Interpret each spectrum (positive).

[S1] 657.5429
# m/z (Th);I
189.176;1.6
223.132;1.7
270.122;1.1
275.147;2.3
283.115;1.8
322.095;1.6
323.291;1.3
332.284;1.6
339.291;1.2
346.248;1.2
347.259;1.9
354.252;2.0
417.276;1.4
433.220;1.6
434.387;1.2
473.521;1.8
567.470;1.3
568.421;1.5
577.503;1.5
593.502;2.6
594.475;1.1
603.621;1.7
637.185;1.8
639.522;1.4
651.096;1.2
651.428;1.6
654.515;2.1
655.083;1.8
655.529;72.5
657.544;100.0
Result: Tentative composition C40H74NaO5+. A better scan would help confirm this. Retention 13.3 min.

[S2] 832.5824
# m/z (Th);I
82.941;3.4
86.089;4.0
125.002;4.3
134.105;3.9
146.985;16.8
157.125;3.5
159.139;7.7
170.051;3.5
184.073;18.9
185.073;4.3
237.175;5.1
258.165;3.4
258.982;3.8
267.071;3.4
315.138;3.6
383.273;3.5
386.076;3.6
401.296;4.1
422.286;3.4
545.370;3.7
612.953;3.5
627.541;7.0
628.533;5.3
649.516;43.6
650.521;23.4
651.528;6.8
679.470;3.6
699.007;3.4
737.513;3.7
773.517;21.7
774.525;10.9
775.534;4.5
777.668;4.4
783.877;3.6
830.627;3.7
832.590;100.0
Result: Tentatively the lipid PC 38:4 (C46H84NO8P, [M+Na]+). Retention 13.4 min.
Peaks: 832.590 C46H84NNaO8P+ (precursor); 773.517 C43H75NaO8P+ (C3H9N lost); 258.165 C11H25NNaO4+; 159.139 C9H19O2+; 146.985 C4H4O4P+

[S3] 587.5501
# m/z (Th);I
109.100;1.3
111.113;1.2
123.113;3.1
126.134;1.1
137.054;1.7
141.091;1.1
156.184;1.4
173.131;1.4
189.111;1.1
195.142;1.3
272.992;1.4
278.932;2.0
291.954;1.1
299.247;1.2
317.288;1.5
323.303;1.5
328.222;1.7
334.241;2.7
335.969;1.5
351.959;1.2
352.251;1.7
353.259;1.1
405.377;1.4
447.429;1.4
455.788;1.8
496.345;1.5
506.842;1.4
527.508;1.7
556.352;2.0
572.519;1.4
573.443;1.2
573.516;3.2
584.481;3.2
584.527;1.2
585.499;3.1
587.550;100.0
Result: Composition C36H72N2NaO2+; not identified further. This ion alone may not settle the call. Retention 13.4 min.

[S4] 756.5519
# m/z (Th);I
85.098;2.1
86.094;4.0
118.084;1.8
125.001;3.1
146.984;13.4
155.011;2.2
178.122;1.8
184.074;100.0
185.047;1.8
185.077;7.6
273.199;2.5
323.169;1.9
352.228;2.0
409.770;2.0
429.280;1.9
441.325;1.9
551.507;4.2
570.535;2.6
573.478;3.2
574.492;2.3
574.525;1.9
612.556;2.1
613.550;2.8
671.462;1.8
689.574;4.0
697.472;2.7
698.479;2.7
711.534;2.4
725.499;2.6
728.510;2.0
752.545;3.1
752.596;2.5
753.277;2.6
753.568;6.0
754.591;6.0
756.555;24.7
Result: Ion C42H79NO8P+, likely [M+H]+ of C42H78NO8P; structure open. Likely class: Glycerophospholipids. Retention 13.4 min.
Peaks: 756.555 C42H79NO8P+ (precursor); 551.507 C35H67O4+; 146.984 C4H4O4P+

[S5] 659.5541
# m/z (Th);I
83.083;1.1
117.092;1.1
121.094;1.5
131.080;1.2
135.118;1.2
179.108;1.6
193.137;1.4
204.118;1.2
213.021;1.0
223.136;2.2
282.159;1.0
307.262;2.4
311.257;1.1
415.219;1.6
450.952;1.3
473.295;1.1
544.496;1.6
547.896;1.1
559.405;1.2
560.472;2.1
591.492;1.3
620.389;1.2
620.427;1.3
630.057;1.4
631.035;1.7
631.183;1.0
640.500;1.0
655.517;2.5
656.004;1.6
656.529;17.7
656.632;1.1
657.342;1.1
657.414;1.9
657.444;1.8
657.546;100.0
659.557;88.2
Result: Tentative composition C42H75O5+. A better scan would help confirm this. Retention 13.4 min.

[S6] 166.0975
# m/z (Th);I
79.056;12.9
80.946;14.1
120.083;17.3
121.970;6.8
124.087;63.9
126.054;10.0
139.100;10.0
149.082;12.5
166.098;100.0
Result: Tentative composition C8H12N3O+. A better scan would help confirm this. Retention 13.5 min.

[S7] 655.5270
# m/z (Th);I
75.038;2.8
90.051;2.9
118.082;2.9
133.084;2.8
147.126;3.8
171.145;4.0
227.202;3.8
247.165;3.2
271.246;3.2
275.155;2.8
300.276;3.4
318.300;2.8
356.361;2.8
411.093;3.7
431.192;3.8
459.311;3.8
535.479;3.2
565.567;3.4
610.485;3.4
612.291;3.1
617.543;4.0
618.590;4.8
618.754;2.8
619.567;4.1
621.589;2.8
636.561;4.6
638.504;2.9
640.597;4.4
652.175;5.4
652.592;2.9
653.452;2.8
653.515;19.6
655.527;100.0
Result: Tentative composition C42H71O5+. This ion alone may not settle the call. Retention 13.5 min.

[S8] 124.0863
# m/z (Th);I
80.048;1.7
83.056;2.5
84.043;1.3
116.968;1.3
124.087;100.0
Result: Composition C6H10N3+; not identified further. A better scan would help confirm this. Retention 13.6 min.

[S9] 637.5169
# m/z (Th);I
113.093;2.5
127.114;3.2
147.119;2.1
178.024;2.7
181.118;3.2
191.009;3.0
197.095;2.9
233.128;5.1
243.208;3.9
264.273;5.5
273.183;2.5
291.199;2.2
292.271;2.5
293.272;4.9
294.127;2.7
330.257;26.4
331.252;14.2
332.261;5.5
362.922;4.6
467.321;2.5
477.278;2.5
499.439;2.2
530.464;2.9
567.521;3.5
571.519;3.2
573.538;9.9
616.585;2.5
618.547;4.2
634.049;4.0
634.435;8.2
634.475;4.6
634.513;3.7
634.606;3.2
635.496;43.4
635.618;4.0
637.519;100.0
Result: Tentative composition C40H70NaO4+. This ion alone may not settle the call. Retention 13.6 min.

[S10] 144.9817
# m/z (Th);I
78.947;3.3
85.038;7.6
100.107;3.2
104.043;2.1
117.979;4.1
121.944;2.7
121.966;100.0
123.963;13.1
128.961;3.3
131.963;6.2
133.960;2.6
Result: Likely inorganic or metal-containing ion. Retention 13.8 min.

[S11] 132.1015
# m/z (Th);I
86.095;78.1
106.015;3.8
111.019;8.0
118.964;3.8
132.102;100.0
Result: Tentatively Leucine, CC(C)CC(N)C(=O)O or a related isomer (C6H13NO2, [M+H]+). Likely class: Carboxylic acids and derivatives. Retention 13.8 min.
Peaks: 132.102 C6H14NO2+ (precursor); 86.095 C5H12N+ (CH2O2 lost)
Chance of each structure for C6H13NO2 [M+H]+: Leucine, CC(C)CC(N)C(=O)O 0.64; Isoleucine, CCC(C)C(N)C(=O)O 0.06; none of these 0.30

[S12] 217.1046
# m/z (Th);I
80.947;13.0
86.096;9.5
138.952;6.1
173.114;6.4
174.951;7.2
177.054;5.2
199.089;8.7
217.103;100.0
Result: Likely inorganic or metal-containing ion. A better scan would help confirm this. Retention 13.9 min.

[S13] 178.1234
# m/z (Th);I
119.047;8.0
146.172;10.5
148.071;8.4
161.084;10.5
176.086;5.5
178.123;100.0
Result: Tentative composition C11H16NO+. A better scan would help confirm this. Retention 13.9 min.

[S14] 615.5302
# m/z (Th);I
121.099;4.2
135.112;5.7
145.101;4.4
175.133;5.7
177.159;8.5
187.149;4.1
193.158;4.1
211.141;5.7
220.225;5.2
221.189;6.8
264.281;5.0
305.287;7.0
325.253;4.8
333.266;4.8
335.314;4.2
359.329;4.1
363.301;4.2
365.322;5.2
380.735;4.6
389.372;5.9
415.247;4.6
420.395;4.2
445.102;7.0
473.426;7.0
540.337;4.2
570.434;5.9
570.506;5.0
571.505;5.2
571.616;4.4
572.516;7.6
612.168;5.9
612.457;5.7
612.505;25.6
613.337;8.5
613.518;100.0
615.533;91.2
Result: Low-mass fragments fit 135.112 C5H15N2O2+. Tentative formulas, best first: C35H71N2O6+ (63% of fragment height). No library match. Retention 14.1 min.

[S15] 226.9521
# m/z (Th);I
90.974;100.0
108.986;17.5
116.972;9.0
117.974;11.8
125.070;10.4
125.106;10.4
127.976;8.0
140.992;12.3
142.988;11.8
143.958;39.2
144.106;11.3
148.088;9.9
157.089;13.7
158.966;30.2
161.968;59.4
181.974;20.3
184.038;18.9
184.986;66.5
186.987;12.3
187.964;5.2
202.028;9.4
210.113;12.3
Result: Likely inorganic or metal-containing ion. A better scan would help confirm this. Retention 14.1 min.

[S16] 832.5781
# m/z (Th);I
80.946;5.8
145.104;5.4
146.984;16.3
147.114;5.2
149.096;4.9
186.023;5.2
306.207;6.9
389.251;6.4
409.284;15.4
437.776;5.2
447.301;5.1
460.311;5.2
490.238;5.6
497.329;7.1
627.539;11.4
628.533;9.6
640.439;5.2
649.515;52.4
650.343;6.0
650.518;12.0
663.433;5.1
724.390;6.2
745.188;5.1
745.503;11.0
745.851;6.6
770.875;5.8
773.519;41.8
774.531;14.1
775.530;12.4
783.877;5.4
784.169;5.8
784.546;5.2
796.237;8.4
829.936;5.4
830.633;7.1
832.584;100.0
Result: Tentative composition C46H84NNaO8P+. A better scan would help confirm this. Retention 14.2 min.

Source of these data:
Instrument: maXis
Run type: blank
Method: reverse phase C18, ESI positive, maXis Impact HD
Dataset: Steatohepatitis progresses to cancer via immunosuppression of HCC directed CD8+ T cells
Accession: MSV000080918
